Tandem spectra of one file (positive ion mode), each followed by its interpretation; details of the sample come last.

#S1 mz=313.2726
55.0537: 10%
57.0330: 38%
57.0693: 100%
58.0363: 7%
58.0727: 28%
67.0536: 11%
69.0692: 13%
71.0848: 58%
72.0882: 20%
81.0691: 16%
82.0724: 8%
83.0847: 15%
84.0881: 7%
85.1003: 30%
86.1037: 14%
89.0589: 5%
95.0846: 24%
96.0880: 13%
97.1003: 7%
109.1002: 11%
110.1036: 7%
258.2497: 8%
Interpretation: Tentatively the lipid MG 16:0 (C19H38O4, [M+H-H2O]+). Retention time: 13.5 min.
Peaks: 55.0537 C4H7+ | 57.0330 C3H5O+ | 57.0693 C4H9+ | 67.0536 C5H7+ | 69.0692 C5H9+ | 71.0848 C5H11+ | 81.0691 C6H9+ | 83.0847 C6H11+ | 85.1003 C6H13+ | 95.0846 C7H11+ | 97.1003 C7H13+ | 109.1002 C8H13+

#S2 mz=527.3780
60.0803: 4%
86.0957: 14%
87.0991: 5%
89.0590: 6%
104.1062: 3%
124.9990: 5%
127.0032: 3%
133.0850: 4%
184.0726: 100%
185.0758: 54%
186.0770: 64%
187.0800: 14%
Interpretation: Fragments with one fitting formula: 89.0590 C4H9O2+, 86.0957 C5H12N+. Ranked ion formulas (unconfirmed): C27H51N4O6+ (76% of fragment height). Retention time: 13.5 min.

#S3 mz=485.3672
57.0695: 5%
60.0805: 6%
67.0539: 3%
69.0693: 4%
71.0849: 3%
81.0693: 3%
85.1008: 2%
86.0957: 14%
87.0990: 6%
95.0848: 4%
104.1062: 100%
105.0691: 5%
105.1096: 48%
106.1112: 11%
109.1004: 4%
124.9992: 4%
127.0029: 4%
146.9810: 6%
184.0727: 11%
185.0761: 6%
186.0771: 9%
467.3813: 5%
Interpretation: Fragments with one fitting formula: 104.1062 C5H14NO+, 86.0957 C5H12N+, 60.0805 C3H10N+. Retention time: 13.5 min.

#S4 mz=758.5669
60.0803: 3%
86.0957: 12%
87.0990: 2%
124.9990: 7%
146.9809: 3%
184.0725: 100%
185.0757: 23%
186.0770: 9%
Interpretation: Tentatively the lipid PC 34:2 (C42H80NO8P, [M+H]+). Retention time: 13.5 min.
Peaks: 86.0957 C5H12N+ | 124.9990 C2H6O4P+ | 184.0725 C5H15NO4P+

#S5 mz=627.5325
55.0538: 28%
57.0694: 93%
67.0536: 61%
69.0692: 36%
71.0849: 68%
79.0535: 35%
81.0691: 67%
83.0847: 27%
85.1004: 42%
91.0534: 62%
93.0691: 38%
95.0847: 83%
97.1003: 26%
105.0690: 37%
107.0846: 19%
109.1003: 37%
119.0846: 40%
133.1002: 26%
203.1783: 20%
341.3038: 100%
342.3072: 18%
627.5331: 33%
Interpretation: Best ion formula, uncertain: C41H71O4+. Retention time: 13.5 min.
Peaks: 55.0538 C4H7+ | 57.0694 C4H9+ | 67.0536 C5H7+ | 69.0692 C5H9+ | 71.0849 C5H11+ | 79.0535 C6H7+ | 81.0691 C6H9+ | 83.0847 C6H11+ | 85.1004 C6H13+ | 91.0534 C7H7+ | 93.0691 C7H9+ | 95.0847 C7H11+ | 97.1003 C7H13+ | 105.0690 C8H9+ | 107.0846 C8H11+ | 109.1003 C8H13+ | 119.0846 C9H11+ | 133.1002 C10H13+ | 203.1783 C15H23+ | 627.5331 C41H71O4+ precursor

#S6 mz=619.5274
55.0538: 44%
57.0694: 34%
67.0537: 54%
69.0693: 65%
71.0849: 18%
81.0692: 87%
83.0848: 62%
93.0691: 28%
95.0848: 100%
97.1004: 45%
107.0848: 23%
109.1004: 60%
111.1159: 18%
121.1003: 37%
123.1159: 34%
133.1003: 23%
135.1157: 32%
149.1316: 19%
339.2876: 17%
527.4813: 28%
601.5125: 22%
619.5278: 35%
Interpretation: Ion C39H71O5+, likely [M+H]+ of C39H70O5; structure open. Retention time: 13.5 min.
Peaks: 55.0538 C4H7+ | 57.0694 C4H9+ | 67.0537 C5H7+ | 69.0693 C5H9+ | 71.0849 C5H11+ | 81.0692 C6H9+ | 83.0848 C6H11+ | 93.0691 C7H9+ | 95.0848 C7H11+ | 97.1004 C7H13+ | 107.0848 C8H11+ | 109.1004 C8H13+ | 111.1159 C8H15+ | 121.1003 C9H13+ | 123.1159 C9H15+ | 133.1003 C10H13+ | 135.1157 C10H15+ | 149.1316 C11H17+ | 339.2876 C21H39O3+ | 619.5278 C39H71O5+ precursor

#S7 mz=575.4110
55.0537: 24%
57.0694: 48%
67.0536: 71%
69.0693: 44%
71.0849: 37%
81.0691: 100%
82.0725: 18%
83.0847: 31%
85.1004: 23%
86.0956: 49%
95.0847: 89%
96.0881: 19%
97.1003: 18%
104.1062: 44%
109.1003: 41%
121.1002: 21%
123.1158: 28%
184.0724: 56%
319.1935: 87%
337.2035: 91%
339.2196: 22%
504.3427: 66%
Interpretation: Fragments with one fitting formula: 123.1158 C9H15+, 121.1002 C9H13+, 109.1003 C8H13+, 104.1062 C5H14NO+, 97.1003 C7H13+, 95.0847 C7H11+, 86.0956 C5H12N+, 85.1004 C6H13+, 83.0847 C6H11+, 81.0691 C6H9+, 71.0849 C5H11+, 69.0693 C5H9+, 67.0536 C5H7+, 57.0694 C4H9+, 55.0537 C4H7+. Retention time: 13.5 min.

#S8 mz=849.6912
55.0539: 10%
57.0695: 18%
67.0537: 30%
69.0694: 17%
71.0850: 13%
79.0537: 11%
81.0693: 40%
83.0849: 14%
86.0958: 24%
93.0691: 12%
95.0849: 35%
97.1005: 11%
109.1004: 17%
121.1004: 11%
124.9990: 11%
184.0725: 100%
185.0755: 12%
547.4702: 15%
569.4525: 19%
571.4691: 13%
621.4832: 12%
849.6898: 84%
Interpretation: Fragments with one fitting formula: 121.1004 C9H13+, 109.1004 C8H13+, 97.1005 C7H13+, 95.0849 C7H11+, 93.0691 C7H9+, 86.0958 C5H12N+, 83.0849 C6H11+, 81.0693 C6H9+, 79.0537 C6H7+, 71.0850 C5H11+, 69.0694 C5H9+, 67.0537 C5H7+, 57.0695 C4H9+, 55.0539 C4H7+. Retention time: 13.5 min.

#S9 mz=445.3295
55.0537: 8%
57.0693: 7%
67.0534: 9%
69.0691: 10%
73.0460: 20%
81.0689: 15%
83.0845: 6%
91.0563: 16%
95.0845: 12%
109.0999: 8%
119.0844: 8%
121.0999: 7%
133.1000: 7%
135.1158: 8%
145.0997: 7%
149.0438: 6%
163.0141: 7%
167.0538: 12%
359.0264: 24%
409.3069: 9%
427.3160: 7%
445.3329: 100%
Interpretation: Precursor loses 2 H2O to 409.3069. Fragments with one fitting formula: 149.0438 C5H9O5+, 145.0997 C11H13+, 135.1158 C10H15+, 133.1000 C10H13+, 121.0999 C9H13+, 119.0844 C9H11+, 109.0999 C8H13+, 95.0845 C7H11+, 83.0845 C6H11+, 81.0689 C6H9+, 69.0691 C5H9+, 67.0534 C5H7+, 57.0693 C4H9+, 55.0537 C4H7+. Retention time: 13.5 min.

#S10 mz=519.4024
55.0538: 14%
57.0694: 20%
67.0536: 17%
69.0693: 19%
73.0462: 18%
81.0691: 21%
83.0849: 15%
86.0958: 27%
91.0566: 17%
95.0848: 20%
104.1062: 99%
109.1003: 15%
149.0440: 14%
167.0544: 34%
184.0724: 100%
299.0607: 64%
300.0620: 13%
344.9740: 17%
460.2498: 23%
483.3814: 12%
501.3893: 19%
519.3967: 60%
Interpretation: Reads as siloxane background ion. A better scan would help confirm this. Retention time: 13.5 min.

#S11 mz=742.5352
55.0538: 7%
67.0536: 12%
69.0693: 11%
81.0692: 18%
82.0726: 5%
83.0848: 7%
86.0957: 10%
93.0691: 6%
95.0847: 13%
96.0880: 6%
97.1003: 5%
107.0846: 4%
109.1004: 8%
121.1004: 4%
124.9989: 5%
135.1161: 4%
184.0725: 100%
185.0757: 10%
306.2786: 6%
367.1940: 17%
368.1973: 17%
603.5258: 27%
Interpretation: Best ion formula, uncertain: C41H77NO8P+. Retention time: 13.5 min.
Peaks: 55.0538 C4H7+ | 67.0536 C5H7+ | 69.0693 C5H9+ | 81.0692 C6H9+ | 83.0848 C6H11+ | 86.0957 C5H12N+ | 93.0691 C7H9+ | 95.0847 C7H11+ | 97.1003 C7H13+ | 107.0846 C8H11+ | 109.1004 C8H13+ | 121.1004 C9H13+ | 124.9989 C2H6O4P+ | 135.1161 C10H15+ | 184.0725 C5H15NO4P+

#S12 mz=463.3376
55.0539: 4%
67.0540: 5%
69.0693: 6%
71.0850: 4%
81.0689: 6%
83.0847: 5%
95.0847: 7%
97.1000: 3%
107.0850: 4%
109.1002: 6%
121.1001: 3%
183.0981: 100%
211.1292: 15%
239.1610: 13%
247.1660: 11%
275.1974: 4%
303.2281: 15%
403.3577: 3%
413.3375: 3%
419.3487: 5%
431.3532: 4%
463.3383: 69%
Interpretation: Fragments with one fitting formula: 109.1002 C8H13+, 95.0847 C7H11+, 81.0689 C6H9+, 69.0693 C5H9+, 67.0540 C5H7+. Ranked ion formulas (unconfirmed): C26H48NaO5+ (70% of fragment height). Retention time: 13.5 min.

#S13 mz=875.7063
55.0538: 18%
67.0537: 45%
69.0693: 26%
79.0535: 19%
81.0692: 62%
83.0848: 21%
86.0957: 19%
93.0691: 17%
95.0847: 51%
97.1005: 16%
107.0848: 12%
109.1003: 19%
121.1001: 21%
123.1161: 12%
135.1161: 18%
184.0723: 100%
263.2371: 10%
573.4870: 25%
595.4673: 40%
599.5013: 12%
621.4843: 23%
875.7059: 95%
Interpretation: Fragments with one fitting formula: 135.1161 C10H15+, 123.1161 C9H15+, 121.1001 C9H13+, 109.1003 C8H13+, 107.0848 C8H11+, 97.1005 C7H13+, 95.0847 C7H11+, 93.0691 C7H9+, 86.0957 C5H12N+, 83.0848 C6H11+, 81.0692 C6H9+, 79.0535 C6H7+, 69.0693 C5H9+, 67.0537 C5H7+, 55.0538 C4H7+. Retention time: 13.6 min.

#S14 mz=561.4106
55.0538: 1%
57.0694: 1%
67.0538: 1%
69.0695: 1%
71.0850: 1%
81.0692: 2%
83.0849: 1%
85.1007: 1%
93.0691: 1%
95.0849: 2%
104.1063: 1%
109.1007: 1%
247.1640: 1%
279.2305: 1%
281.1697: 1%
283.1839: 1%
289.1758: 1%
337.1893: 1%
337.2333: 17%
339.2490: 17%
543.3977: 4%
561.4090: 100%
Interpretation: Precursor loses H2O to 543.3977. Fragments with one fitting formula: 109.1007 C8H13+, 104.1063 C5H14NO+, 95.0849 C7H11+, 83.0849 C6H11+, 81.0692 C6H9+, 69.0695 C5H9+, 67.0538 C5H7+, 57.0694 C4H9+. Retention time: 13.6 min.

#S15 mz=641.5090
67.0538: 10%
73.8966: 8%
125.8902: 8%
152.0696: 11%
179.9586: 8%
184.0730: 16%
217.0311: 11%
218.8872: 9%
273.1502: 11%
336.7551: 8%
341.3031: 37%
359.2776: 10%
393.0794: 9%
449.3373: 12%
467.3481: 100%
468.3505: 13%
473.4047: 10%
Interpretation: Best ion formula, uncertain: C39H70NaO5+. Another ion of the same compound would help confirm this. Retention time: 13.6 min.

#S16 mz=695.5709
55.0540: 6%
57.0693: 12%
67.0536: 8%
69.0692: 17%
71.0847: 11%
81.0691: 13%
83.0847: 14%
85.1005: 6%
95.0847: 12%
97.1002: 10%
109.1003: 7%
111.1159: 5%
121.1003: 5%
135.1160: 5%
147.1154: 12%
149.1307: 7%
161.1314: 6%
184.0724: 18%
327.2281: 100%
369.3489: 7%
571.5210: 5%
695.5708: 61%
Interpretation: Ion formula C47H76NaO2+; adduct and structure open. A better scan would help confirm this. Retention time: 13.6 min.

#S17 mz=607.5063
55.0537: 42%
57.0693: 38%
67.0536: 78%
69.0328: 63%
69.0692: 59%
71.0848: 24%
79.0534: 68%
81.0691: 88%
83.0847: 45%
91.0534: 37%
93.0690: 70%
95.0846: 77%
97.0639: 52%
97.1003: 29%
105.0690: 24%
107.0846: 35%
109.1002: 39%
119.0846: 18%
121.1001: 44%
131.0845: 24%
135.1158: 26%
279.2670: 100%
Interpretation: Best ion formula, uncertain: C41H67O3+. Retention time: 13.6 min.
Peaks: 55.0537 C4H7+ | 57.0693 C4H9+ | 67.0536 C5H7+ | 69.0328 C4H5O+ | 69.0692 C5H9+ | 71.0848 C5H11+ | 79.0534 C6H7+ | 81.0691 C6H9+ | 83.0847 C6H11+ | 91.0534 C7H7+ | 93.0690 C7H9+ | 95.0846 C7H11+ | 97.0639 C6H9O+ | 97.1003 C7H13+ | 105.0690 C8H9+ | 107.0846 C8H11+ | 109.1002 C8H13+ | 119.0846 C9H11+ | 121.1001 C9H13+ | 131.0845 C10H11+ | 135.1158 C10H15+ | 279.2670 C19H35O+

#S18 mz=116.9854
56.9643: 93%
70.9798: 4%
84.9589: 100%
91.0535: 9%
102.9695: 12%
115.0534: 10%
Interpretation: Reads as inorganic or metal-containing ion. Retention time: 13.6 min.

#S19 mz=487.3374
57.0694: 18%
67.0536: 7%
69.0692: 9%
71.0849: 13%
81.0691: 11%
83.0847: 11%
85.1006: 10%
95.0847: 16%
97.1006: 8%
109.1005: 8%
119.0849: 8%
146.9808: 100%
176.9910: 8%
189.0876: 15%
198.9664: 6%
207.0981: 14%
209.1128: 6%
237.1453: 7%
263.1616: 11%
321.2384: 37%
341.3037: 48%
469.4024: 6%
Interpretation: Fragments with one fitting formula: 119.0849 C9H11+, 109.1005 C8H13+, 97.1006 C7H13+, 95.0847 C7H11+, 85.1006 C6H13+, 83.0847 C6H11+, 81.0691 C6H9+, 71.0849 C5H11+, 69.0692 C5H9+, 67.0536 C5H7+, 57.0694 C4H9+. Retention time: 13.6 min.

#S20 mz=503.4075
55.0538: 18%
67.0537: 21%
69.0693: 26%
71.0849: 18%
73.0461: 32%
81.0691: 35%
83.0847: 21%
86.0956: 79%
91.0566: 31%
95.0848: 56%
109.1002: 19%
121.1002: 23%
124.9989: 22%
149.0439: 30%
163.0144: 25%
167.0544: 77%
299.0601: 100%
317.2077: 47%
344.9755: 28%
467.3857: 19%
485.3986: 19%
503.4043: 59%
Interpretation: Reads as siloxane background ion. Retention time: 13.6 min.

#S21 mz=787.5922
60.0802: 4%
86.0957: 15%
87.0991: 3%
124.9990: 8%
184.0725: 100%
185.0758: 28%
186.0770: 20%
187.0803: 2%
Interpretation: Best ion formula, uncertain: C43H84N2O8P+. Another ion of the same compound would help confirm this. Retention time: 13.6 min.
Peaks: 86.0957 C5H12N+ | 124.9990 C2H6O4P+ | 184.0725 C5H15NO4P+

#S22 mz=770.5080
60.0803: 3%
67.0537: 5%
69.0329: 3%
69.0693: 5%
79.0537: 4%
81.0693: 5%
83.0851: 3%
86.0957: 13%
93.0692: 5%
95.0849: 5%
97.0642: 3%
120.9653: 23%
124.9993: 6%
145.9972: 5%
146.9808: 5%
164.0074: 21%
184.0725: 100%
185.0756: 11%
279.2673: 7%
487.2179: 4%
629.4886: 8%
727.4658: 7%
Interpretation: Best ion formula, uncertain: C43H74NNaO7P+. Likely class: Glycerophospholipids. Another ion of the same compound would help confirm this. Retention time: 13.6 min.
Peaks: 67.0537 C5H7+ | 69.0693 C5H9+ | 81.0693 C6H9+ | 86.0957 C5H12N+ | 93.0692 C7H9+ | 95.0849 C7H11+ | 145.9972 C2H6NNaO3P+ | 146.9808 C2H5NaO4P+ | 164.0074 C2H8NNaO4P+

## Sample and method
Sample origin: Homo sapiens
Acquired on: Orbitrap Fusion Lumos
Material: plasma (NIST RM 8231 suite)
Method: C18 HSS T3, positive mode
Group: suite 2 material B
Extract: cold ethanol protein precipitation
Study: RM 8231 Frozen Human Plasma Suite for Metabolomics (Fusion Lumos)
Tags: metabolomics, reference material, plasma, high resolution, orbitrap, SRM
